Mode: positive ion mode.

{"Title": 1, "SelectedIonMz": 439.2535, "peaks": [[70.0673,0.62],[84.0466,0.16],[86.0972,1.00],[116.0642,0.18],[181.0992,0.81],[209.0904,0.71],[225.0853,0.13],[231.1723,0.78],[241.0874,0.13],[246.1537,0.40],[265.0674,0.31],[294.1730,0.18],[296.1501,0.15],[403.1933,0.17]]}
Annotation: Tentative composition C21H35N4O6+. tR 11.4 min.
Chance of each structure for C21H34N4O6 [M+H]+: 6% CCC(C)C(NC(=O)C1CCCN1C(=O)C(N)CCC(=O)O)C(=O)N1CCCC1C=O; 4% C=C(NC(C)=O)C(=O)N1CCCC1C(=O)NC(C(=O)NC(C(=O)O)C(C)C)C(C)CC (in silico); 90% not listed
Peaks: 86.0972 C5H12N+; 225.0853 C10H13N2O4+; 231.1723 C11H23N2O3+; 241.0874 C15H13O3+; 296.1501 C15H22NO5+

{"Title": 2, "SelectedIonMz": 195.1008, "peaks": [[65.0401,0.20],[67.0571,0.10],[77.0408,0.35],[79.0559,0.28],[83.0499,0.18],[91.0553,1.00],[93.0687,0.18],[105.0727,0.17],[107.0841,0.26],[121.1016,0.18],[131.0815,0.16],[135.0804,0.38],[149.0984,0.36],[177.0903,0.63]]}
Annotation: Tentative composition C11H15O3+. The call may need more than this one scan. tR 11.4 min.
Peaks: 83.0499 C5H7O+; 91.0553 C7H7+; 93.0687 C7H9+; 121.1016 C9H13+; 135.0804 C9H11O+; 177.0903 C11H13O2+

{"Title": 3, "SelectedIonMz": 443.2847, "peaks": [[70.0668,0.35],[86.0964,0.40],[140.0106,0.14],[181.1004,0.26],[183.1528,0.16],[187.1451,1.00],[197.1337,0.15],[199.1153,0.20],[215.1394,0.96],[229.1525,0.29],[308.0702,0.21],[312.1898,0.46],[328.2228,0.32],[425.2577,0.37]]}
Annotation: Likely formula C21H38N4O6 ([M+H]+, ion C21H39N4O6+). A better scan would help confirm this. tR 11.5 min.
Peaks: 86.0964 C5H12N+; 181.1004 C14H13+; 187.1451 C9H19N2O2+; 197.1337 C15H17+; 215.1394 C10H19N2O3+; 312.1898 C15H26N3O4+; 328.2228 C16H30N3O4+

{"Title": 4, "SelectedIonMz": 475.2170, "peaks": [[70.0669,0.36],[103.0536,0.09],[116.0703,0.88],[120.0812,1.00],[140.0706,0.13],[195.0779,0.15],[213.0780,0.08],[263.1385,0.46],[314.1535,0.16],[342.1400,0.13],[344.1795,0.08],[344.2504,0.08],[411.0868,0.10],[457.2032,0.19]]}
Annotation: Likely formula C23H30N4O7 ([M+H]+, ion C23H31N4O7+). tR 11.5 min.
Chance of each structure for C23H32N4O8 [M+H-H2O]+: 13% CC(O)C(NC(=O)C(N)CCC(=O)O)C(=O)NC(Cc1ccccc1)C(=O)N1CCCC1C(=O)O (in silico); 87% not listed
Peaks: 103.0536 C8H7+; 116.0703 C5H10NO2+; 120.0812 C8H10N+; 140.0706 C7H10NO2+; 195.0779 C9H11N2O3+; 213.0780 C11H9N4O+; 263.1385 C14H19N2O3+; 314.1535 C22H20NO+; 344.1795 C15H26N3O6+

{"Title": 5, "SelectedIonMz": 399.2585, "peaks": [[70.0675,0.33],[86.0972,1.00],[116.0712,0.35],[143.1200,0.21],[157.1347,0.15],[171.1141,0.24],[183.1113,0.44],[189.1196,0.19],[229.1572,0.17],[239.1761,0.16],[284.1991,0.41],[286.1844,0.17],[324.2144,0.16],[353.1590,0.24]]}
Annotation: Tentative composition C19H35N4O5+. tR 11.5 min.
Peaks: 86.0972 C5H12N+; 116.0712 C5H10NO2+; 157.1347 C8H17N2O+; 171.1141 C8H15N2O2+; 229.1572 C16H21O+; 239.1761 C13H23N2O2+

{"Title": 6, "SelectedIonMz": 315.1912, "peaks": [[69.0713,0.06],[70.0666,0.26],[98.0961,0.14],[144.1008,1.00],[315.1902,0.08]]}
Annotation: Likely formula C15H26N2O5 ([M+H]+, ion C15H27N2O5+). Likely class: Carboxylic acids and derivatives. tR 11.5 min.
Peaks: 98.0961 C6H12N+; 144.1008 C7H14NO2+; 315.1902 precursor

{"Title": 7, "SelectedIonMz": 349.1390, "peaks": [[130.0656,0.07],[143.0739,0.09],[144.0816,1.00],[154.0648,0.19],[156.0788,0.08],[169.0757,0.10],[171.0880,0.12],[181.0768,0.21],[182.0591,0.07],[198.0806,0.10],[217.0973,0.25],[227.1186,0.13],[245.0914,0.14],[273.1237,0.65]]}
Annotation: Neutral losses: C5H8O4 to 217.0973. Ranked ion formulas (unconfirmed): C17H21N2O6+ (96% of fragment height). The first would be C17H20N2O6 as [M+H]+. Assuming C17H21N2O6+: fragments: 273.1237 C15H17N2O3+, 245.0914 C13H13N2O3+, 227.1186 C14H15N2O+, 217.0973 C12H13N2O2+, 182.0591 C12H8NO+, 181.0768 C12H9N2+, 169.0757 C11H9N2+, 154.0648 C11H8N+, 144.0816 C10H10N+, 130.0656 C9H8N+. tR 11.5 min.

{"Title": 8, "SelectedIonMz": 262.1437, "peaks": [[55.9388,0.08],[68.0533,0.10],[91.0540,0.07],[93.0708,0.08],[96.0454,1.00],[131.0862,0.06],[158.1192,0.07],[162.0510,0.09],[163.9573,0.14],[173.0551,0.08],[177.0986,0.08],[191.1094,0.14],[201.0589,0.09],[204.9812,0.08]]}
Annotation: Likely formula C15H19NO3 ([M+H]+, ion C15H20NO3+). tR 11.5 min.
Peaks: 91.0540 C7H7+; 93.0708 C7H9+; 96.0454 C5H6NO+; 131.0862 C10H11+

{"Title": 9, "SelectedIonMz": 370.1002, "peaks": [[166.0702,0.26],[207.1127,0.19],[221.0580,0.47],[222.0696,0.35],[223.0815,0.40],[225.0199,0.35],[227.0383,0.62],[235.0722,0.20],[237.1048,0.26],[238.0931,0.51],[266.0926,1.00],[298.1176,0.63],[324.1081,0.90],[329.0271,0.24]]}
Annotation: Ranked ion formulas (unconfirmed): C16H18F2N3O3S+ (89% of fragment height). The first would be C16H17F2N3O3S as [M+H]+. Assuming C16H18F2N3O3S+: fragments: 235.0722 C9H13F2N2OS+, 166.0702 C6H13FNOS+. tR 11.5 min.

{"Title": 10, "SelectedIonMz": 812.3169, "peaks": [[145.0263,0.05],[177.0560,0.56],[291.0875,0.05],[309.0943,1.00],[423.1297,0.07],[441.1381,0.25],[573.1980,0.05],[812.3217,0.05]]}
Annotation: Tentative composition C34H54NO21+. tR 11.5 min.

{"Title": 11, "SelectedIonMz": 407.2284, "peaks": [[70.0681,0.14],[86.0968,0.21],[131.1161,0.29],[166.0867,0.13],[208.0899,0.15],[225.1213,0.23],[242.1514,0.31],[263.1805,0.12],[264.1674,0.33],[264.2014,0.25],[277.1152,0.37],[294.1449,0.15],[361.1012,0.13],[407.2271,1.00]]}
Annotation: Small ions: 86.0968 C5H12N+. Often a marker: 86.0968 (leucine or isoleucine immonium); isomers are possible. tR 11.5 min.

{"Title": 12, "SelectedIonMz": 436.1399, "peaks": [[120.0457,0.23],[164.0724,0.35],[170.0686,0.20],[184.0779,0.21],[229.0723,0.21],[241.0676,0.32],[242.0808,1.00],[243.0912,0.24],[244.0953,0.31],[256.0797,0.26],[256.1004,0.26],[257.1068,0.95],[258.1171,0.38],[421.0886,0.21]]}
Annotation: Neutral losses: C6H12O6 to 256.0797. tR 11.5 min.

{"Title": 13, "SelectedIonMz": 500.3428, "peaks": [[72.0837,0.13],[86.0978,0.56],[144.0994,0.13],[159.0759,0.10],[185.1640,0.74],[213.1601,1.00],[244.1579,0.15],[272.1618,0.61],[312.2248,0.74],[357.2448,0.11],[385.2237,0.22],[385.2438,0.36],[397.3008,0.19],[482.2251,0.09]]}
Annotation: Tentative composition C24H46N5O6+. tR 11.5 min.
Chance of each structure for C24H45N5O6 [M+H]+: 18% CCC(C)C(NC(=O)C(N)C(C)C)C(=O)NC(C(=O)NC(C(=O)NCC(=O)O)C(C)CC)C(C)C; 4% CCCN(CC(=O)NC(C=O)CCCCCC(=O)NO)C(=O)C(CC(C)C)NC(=O)C(C)(C)NC; 78% not listed
Peaks: 159.0759 C6H11N2O3+; 185.1640 C10H21N2O+; 213.1601 C11H21N2O2+; 272.1618 C12H22N3O4+; 312.2248 C11H30N5O5+; 385.2438 C18H33N4O5+; 397.3008 C17H41N4O6+

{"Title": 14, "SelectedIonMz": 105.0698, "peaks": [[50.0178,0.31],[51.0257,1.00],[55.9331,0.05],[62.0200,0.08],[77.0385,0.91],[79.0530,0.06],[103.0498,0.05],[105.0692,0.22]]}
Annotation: Neutral losses: C2H4 to 77.0385. Small ions: 77.0385 C6H5+. tR 11.5 min.

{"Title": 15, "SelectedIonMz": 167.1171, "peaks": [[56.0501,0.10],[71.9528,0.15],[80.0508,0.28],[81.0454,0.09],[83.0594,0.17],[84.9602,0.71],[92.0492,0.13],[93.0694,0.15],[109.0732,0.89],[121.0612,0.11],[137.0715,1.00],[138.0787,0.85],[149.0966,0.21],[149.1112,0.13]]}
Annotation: Likely formula C9H14N2O ([M+H]+, ion C9H15N2O+). tR 11.5 min.

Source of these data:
Source given for the study: vinegar
MS platform: Agilent 5977B,  TripleTOF5600
Sample metadata: material: commercial vinegar
Data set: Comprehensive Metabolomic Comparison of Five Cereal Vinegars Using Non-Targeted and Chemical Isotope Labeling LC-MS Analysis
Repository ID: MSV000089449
